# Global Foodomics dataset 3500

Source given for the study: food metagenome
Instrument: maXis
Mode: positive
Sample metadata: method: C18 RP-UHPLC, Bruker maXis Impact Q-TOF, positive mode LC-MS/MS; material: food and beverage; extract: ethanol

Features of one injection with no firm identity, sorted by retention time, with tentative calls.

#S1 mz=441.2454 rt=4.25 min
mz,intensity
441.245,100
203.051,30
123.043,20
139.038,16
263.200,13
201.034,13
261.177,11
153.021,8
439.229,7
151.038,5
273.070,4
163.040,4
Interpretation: Ion C21H38NaO8+, likely [M+Na]+ of C21H38O8; structure open. This scan alone may not settle the call.
Fragment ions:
123.043 C7H7O2+
139.038 C7H7O3+
151.038 C8H7O3+
163.040 C9H7O3+
203.051 C6H12NaO6+
441.245 C21H38NaO8+ (precursor)

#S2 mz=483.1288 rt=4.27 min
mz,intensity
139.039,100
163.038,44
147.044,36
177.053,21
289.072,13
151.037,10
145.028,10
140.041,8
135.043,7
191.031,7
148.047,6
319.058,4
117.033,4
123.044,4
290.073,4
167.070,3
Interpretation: Tentatively Epigallocatechin-3-O-ferulate, COc1cc(C=CC(=O)OC2Cc3c(O)cc(O)cc3OC2c2cc(O)c(O)c(O)c2)ccc1O or a related isomer (C25H22O10, [M+H]+). Likely class: Flavonoids.
Fragment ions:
135.043 C8H7O2+
139.039 C7H7O3+
145.028 C9H5O2+
147.044 C9H7O2+
151.037 C8H7O3+
163.038 C9H7O3+
177.053 C10H9O3+
319.058 C19H11O5+
Structure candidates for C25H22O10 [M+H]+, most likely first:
Epigallocatechin-3-O-ferulate, COc1cc(C=CC(=O)OC2Cc3c(O)cc(O)cc3OC2c2cc(O)c(O)c(O)c2)ccc1O (36%)
not listed (64%)

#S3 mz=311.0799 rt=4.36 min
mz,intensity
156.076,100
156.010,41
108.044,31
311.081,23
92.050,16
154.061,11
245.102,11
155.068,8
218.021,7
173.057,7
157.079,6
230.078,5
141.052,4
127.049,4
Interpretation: [M+H]+ of C12H14N4O4S, probably Sulfadimethoxine, COc1cc(NS(=O)(=O)c2ccc(N)cc2)nc(OC)n1. Likely class: Benzene and substituted derivatives.
Fragment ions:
92.050 C6H6N+ (piece *c1ccc(N)cc1)
108.044 C6H6NO+
154.061 C6H8N3O2+ (piece *Nc1cc(OC)nc(OC)n1)
156.010 C6H6NO2S+ (piece *S(=O)(=O)c1ccc(N)cc1)
156.076 C6H10N3O2+ (piece *Nc1cc(OC)nc(OC)n1)
218.021 C6H8N3O4S+ (piece *S(=O)(=O)Nc1cc(OC)nc(OC)n1)
245.102 C12H13N4O2+
311.081 C12H15N4O4S+ (precursor)
Structure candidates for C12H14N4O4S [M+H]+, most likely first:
Sulfadimethoxine, COc1cc(NS(=O)(=O)c2ccc(N)cc2)nc(OC)n1 (79%)
sulphamoprine, COc1cc(OC)nc(NS(=O)(=O)c2ccc(N)cc2)n1 (9%)
Sulfadoxine, COc1ncnc(NS(=O)(=O)c2ccc(N)cc2)c1OC (5%)
not listed (7%)

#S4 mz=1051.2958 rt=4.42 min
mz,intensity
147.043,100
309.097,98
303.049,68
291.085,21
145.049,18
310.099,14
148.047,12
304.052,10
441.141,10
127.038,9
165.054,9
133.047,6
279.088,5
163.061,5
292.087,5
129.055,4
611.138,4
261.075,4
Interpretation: Ion C47H55O27+, likely [M+H]+ of C47H54O27; structure open. Likely class: Flavonoids.
Fragment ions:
127.038 C6H7O3+
129.055 C6H9O3+
145.049 C6H9O4+
147.043 C9H7O2+
163.061 C6H11O5+
165.054 C9H9O3+
279.088 C14H15O6+
291.085 C15H15O6+
303.049 C15H11O7+
309.097 C15H17O7+
Structure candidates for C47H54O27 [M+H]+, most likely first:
Camelliquercetiside A, CC1OC(OCC2OC(Oc3c(-c4ccc(O)c(O)c4)oc4cc(O)cc(O)c4c3=O)C(OC(=O)C=Cc3ccc(O)cc3)C(OC3OCC(O)C(O)C3O)C2O)C(O)C(OC2OC(CO)C(O)C(O)C2O)C1O (11%)
not listed (89%)

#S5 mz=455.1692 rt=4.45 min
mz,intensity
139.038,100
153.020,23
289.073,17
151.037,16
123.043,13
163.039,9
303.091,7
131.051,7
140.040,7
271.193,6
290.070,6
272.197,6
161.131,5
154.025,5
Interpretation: Best ion formula, uncertain: C25H27O8+.
Fragment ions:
123.043 C7H7O2+
139.038 C7H7O3+
151.037 C8H7O3+
161.131 C12H17+
163.039 C9H7O3+

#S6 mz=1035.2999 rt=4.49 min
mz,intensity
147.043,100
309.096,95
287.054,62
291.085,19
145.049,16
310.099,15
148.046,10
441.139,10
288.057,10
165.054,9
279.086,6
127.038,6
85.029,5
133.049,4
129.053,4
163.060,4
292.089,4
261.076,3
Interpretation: Tentatively CC1OC(OCC2OC(Oc3c(-c4ccc(O)cc4)oc4cc(O)cc(O)c4c3=O)C(OC(=O)C=Cc3ccc(O)cc3)C(OC3OCC(O)C(O)C3O)C2O)C(O)C(OC2OC(CO)C(O)C(O)C2O)C1O or a related isomer (C47H54O26, [M+H]+). Likely class: Flavonoids.
Fragment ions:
85.029 C4H5O2+
127.038 C6H7O3+
129.053 C6H9O3+
133.049 C5H9O4+
145.049 C6H9O4+
147.043 C9H7O2+
165.054 C9H9O3+
279.086 C14H15O6+
287.054 C15H11O6+
291.085 C15H15O6+
309.096 C15H17O7+
441.139 C20H25O11+
Structure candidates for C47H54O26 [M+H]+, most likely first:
CC1OC(OCC2OC(Oc3c(-c4ccc(O)cc4)oc4cc(O)cc(O)c4c3=O)C(OC(=O)C=Cc3ccc(O)cc3)C(OC3OCC(O)C(O)C3O)C2O)C(O)C(OC2OC(CO)C(O)C(O)C2O)C1O (40%)
CC1OC(OCC2OC(Oc3c(-c4ccc(O)cc4)oc4cc(O)cc(O)c4c3=O)C(OC(=O)C=Cc3ccc(O)cc3)C(OC3OC(CO)C(O)C(O)C3O)C2O)C(O)C(OC2OCC(O)C(O)C2O)C1O (in silico) (4%)
not listed (56%)

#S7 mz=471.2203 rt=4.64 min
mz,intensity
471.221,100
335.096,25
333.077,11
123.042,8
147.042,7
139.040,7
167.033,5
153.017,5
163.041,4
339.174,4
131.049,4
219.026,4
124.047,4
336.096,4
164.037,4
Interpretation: Ion C21H36NaO10+, likely [M+Na]+ of C21H36O10; structure open.
Fragment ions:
123.042 C5H8NaO2+
131.049 C9H7O+
153.017 C7H5O4+
167.033 C8H7O4+
333.077 C11H18NaO10+
339.174 C16H28NaO6+
471.221 C21H36NaO10+ (precursor)
Structure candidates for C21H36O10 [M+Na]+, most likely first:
Linalyl beta-vicianoside, C=CC(C)(CCC=C(C)C)OC1OC(COC2OCC(O)C(O)C2O)C(O)C(O)C1O (13%)
C=CC(C)(CCC=C(C)C)OC1OC(COC2OC(CO)C(O)C2O)C(O)C(O)C1O (13%)
not listed (74%)

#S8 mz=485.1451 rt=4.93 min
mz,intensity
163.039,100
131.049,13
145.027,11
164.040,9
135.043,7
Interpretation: Tentatively O=C(C=Cc1ccccc1)OC1CC(O)(C(=O)O)CC(OC(=O)C=Cc2ccc(O)c(O)c2)C1O or a related isomer (C25H24O10, [M+H]+). Likely class: Organooxygen compounds.
Fragment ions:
131.049 C9H7O+
135.043 C8H7O2+
145.027 C9H5O2+
163.039 C9H7O3+
Structure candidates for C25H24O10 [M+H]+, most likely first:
O=C(C=Cc1ccccc1)OC1CC(O)(C(=O)O)CC(OC(=O)C=Cc2ccc(O)c(O)c2)C1O (36%)
O=C(C=Cc1ccc(O)c(O)c1)OC1CC(O)(C(=O)O)CC(O)C1OC(=O)C=Cc1ccccc1 (in silico) (6%)
O=C(C=Cc1ccccc1)OC1CC(O)(C(=O)O)CC(O)C1OC(=O)C=Cc1ccc(O)c(O)c1 (in silico) (6%)
not listed (52%)

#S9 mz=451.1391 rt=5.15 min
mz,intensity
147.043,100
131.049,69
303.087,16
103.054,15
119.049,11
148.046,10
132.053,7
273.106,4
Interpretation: Ion C25H23O8+, likely [M+H]+ of C25H22O8; structure open.
Fragment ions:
103.054 C8H7+
119.049 C8H7O+
131.049 C9H7O+
147.043 C9H7O2+
303.087 C16H15O6+

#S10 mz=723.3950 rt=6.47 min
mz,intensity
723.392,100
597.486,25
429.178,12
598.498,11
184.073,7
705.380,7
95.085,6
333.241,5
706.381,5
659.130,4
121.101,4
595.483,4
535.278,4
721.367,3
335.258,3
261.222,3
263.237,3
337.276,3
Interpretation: Losses from the precursor: H2O to 705.380. Fragments with one fitting formula: 95.085 C7H11+. No formula scored well. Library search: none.

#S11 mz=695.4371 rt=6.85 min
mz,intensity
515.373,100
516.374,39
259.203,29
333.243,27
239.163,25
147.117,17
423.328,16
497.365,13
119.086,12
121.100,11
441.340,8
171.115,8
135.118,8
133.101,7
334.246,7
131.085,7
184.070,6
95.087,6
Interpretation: Losses from the precursor: C6H12O6 to 515.373. Fragments with one fitting formula: 147.117 C11H15+, 135.118 C10H15+, 133.101 C10H13+. No formula scored well. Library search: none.

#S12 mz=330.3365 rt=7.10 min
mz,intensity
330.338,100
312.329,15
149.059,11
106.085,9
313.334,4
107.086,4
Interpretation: Best ion formula, uncertain: C20H44NO2+.

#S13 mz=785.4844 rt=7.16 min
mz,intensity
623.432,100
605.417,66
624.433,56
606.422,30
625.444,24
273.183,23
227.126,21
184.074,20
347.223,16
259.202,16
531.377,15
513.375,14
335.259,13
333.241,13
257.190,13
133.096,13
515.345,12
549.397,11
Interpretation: Losses from the precursor: C6H10O5 to 623.432, C6H12O6 to 605.417. No formula scored well. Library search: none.

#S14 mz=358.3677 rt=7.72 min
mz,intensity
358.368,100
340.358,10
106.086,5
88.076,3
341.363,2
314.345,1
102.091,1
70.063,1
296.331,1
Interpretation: Composition C22H48NO2+; not identified further. This scan alone may not settle the call.
Fragment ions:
88.076 C4H10NO+
102.091 C5H12NO+
106.086 C4H12NO2+
296.331 C20H42N+
340.358 C22H46NO+
358.368 C22H48NO2+ (precursor)
Structure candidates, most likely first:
behenic-acid, CCCCCCCCCCCCCCCCCCCCCC(=O)O as [M+NH4]+ (28%)
Stearyldiethanolamine, CCCCCCCCCCCCCCCCCCN(CCO)CCO as [M+H]+ (3%)
not listed (69%)

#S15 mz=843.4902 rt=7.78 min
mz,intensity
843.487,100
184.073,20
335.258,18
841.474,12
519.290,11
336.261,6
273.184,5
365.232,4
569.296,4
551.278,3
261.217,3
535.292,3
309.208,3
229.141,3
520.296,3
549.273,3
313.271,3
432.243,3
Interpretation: No formula scored well. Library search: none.

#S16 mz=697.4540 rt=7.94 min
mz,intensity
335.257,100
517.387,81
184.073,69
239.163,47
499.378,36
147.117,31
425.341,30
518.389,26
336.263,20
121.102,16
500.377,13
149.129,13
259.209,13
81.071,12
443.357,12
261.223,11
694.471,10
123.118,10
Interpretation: Losses from the precursor: C6H12O6 to 517.387. Fragments with one fitting formula: 147.117 C11H15+, 121.102 C9H13+, 81.071 C6H9+. No formula scored well. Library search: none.

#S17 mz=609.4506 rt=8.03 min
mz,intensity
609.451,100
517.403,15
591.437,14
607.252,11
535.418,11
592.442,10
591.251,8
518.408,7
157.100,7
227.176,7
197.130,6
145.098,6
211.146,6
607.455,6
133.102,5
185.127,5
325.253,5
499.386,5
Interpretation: Best ion formula, uncertain: C39H61O5+.
Fragment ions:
133.102 C10H13+
157.100 C12H13+
197.130 C15H17+
211.146 C16H19+
325.253 C23H33O+
517.403 C36H53O2+
591.437 C39H59O4+
609.451 C39H61O5+ (precursor)

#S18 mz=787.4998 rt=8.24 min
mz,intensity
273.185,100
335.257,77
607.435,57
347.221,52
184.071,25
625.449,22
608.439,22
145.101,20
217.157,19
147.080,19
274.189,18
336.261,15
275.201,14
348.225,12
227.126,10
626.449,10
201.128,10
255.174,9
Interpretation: Losses from the precursor: C6H10O5 to 625.449, C6H12O6 to 607.435. Fragments with one fitting formula: 145.101 C11H13+. No formula scored well. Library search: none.

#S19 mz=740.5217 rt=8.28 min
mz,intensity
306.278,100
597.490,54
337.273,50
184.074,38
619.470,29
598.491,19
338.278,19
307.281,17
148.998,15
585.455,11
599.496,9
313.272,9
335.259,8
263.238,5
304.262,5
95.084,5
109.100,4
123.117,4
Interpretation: Best ion formula, uncertain: C41H75NO8P+. Likely class: Glycerophospholipids.
Fragment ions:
95.084 C7H11+
109.100 C8H13+
123.117 C9H15+
148.998 C4H6O4P+
263.238 C18H31O+
304.262 C20H34NO+
306.278 C20H36NO+
313.272 C19H37O3+
337.273 C21H37O3+
597.490 C39H65O4+
619.470 C34H68O7P+

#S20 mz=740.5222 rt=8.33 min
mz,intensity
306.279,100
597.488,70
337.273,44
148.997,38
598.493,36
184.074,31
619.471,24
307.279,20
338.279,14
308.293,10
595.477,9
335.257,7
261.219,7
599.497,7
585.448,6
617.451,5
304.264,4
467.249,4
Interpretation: Best ion formula, uncertain: C41H75NO8P+. Likely class: Glycerophospholipids.
Fragment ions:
261.219 C18H29O+
304.264 C20H34NO+
306.279 C20H36NO+
308.293 C20H38NO+
335.257 C21H35O3+
337.273 C21H37O3+
598.493 C35H69NO4P+
617.451 C34H66O7P+
619.471 C34H68O7P+

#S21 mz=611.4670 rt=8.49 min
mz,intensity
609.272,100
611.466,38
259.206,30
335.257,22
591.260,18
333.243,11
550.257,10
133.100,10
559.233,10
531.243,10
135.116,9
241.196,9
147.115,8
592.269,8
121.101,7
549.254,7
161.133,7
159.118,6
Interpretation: Composition C39H63O5+; not identified further. This scan alone may not settle the call.

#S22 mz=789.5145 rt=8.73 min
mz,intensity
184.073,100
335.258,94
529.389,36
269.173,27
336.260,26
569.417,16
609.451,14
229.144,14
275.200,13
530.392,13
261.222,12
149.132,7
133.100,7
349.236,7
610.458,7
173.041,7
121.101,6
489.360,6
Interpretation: Losses from the precursor: C6H12O6 to 609.451. Fragments with one fitting formula: 149.132 C11H17+, 121.101 C9H13+. No formula scored well. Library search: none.

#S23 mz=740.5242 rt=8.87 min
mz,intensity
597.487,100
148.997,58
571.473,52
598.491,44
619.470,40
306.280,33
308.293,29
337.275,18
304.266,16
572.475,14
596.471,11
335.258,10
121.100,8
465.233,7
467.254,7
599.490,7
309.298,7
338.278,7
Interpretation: Best ion formula, uncertain: C41H75NO8P+.
Fragment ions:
121.100 C9H13+
306.280 C20H36NO+
308.293 C20H38NO+
335.258 C21H35O3+
467.254 C25H40O6P+
619.470 C34H68O7P+

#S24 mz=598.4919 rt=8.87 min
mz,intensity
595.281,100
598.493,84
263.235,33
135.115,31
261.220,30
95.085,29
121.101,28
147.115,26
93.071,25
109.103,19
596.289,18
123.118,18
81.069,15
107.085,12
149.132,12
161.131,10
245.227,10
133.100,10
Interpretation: Fragments with one fitting formula: 149.132 C11H17+, 121.101 C9H13+, 95.085 C7H11+, 93.071 C7H9+. No formula scored well. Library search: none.

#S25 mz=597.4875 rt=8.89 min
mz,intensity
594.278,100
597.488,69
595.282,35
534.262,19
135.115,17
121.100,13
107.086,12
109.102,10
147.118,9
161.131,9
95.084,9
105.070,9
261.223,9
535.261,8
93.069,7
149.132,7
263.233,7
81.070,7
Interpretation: Fragments with one fitting formula: 109.102 C8H13+, 107.086 C8H11+, 105.070 C8H9+, 81.070 C6H9+. No formula scored well. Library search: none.
